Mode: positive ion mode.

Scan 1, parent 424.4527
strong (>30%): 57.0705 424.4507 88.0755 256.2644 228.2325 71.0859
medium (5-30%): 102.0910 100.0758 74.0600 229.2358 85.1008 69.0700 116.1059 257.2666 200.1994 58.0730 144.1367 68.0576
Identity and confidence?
Ion C28H58NO+, likely [M+H]+ of C28H57NO; structure open. Class: Fatty Acyls. RT 690 s.
Fragment ions: 424.4507 = C28H58NO+ (precursor); 256.2644 = C16H34NO+ loss of C12H24; 228.2325 = C14H30NO+ loss of C14H28; 102.0910 = C5H12NO+; 100.0758 = C5H10NO+; 88.0755 = C4H10NO+; 85.1008 = C6H13+; 74.0600 = C3H8NO+; 71.0859 = C5H11+; 69.0700 = C5H9+; 57.0705 = C4H9+
Chance of each structure for C28H57NO [M+H]+: N-dodecylhexadecanamide, CCCCCCCCCCCCCCCC(=O)NCCCCCCCCCCCC 13%; N-hexadecyldodecanamide, CCCCCCCCCCCCCCCCNC(=O)CCCCCCCCCCC 13%; N-tetradecyltetradecanamide, CCCCCCCCCCCCCCNC(=O)CCCCCCCCCCCCC 6%; something else 68%

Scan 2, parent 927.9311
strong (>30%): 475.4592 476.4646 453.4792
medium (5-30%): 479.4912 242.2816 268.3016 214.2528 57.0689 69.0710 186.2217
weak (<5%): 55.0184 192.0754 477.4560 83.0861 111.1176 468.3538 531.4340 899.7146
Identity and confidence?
Ion C58H120N4NaO2+, likely [2M+Na]+ of C29H60N2O; structure open. Another ion of the same compound would help confirm this. RT 700 s.
Fragment ions: 479.4912 = C31H63N2O+; 475.4592 = C29H60N2NaO+; 453.4792 = C29H61N2O+; 214.2528 = C14H32N+; 186.2217 = C12H28N+; 83.0861 = C6H11+; 57.0689 = C4H9+; 55.0184 = C3H3O+

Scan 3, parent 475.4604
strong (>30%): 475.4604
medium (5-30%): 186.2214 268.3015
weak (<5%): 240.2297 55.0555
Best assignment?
Tentatively 1-dodecyl-3-hexadecylurea, CCCCCCCCCCCCCCCCNC(=O)NCCCCCCCCCCCC or a related isomer (C29H60N2O, [M+Na]+). Another ion of the same compound would help confirm this. RT 704 s.
Fragment ions: 475.4604 = C29H60N2NaO+ (precursor); 186.2214 = C12H28N+

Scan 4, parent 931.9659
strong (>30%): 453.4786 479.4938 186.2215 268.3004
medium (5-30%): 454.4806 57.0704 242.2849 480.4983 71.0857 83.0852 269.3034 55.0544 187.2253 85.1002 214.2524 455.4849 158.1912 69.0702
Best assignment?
Fragments with one fitting formula: 83.0852 C6H11+, 71.0857 C5H11+, 69.0702 C5H9+, 57.0704 C4H9+, 55.0544 C4H7+. RT 708 s.

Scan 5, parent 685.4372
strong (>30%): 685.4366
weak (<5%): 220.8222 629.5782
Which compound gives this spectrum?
The ion is C42H63NaO4P+. Another ion of the same compound would help confirm this. RT 715 s.

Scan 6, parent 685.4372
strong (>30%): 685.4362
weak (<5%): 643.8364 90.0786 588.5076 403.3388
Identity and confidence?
The ion is C42H63NaO4P+. Another ion of the same compound would help confirm this. RT 717 s.

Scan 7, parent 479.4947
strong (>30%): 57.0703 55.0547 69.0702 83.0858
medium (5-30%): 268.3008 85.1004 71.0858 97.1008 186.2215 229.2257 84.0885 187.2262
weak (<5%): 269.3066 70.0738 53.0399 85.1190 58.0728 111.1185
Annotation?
Ion C31H63N2O+, likely [M+H]+ of C31H62N2O; structure open. RT 720 s.
Fragment ions: 268.3008 = C18H38N+; 186.2215 = C12H28N+; 97.1008 = C7H13+; 85.1004 = C6H13+; 83.0858 = C6H11+; 71.0858 = C5H11+; 69.0702 = C5H9+; 57.0703 = C4H9+; 55.0547 = C4H7+
Chance of each structure for C31H62N2O [M+H]+: CCCCCCCCC=CCCCCCCCCNC(=O)NCCCCCCCCCCCC (in silico) 21%; something else 79%

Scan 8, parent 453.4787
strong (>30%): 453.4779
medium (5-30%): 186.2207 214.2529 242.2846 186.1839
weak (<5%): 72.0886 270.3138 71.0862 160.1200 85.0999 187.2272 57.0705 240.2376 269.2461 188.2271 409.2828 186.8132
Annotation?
Best ion formula, uncertain: C29H61N2O+. A better scan would help confirm this. RT 723 s.
Fragment ions: 453.4779 = C29H61N2O+ (precursor); 242.2846 = C16H36N+; 214.2529 = C14H32N+; 186.2207 = C12H28N+; 71.0862 = C5H11+; 57.0705 = C4H9+

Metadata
Organism: Tunicata
Instrument: 6545 Q-TOF LC/MS
Preparation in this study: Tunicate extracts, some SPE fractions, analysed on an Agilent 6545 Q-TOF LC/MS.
Method: Agilent 6545 Q-TOF LC/MS
Material: tunicate
Data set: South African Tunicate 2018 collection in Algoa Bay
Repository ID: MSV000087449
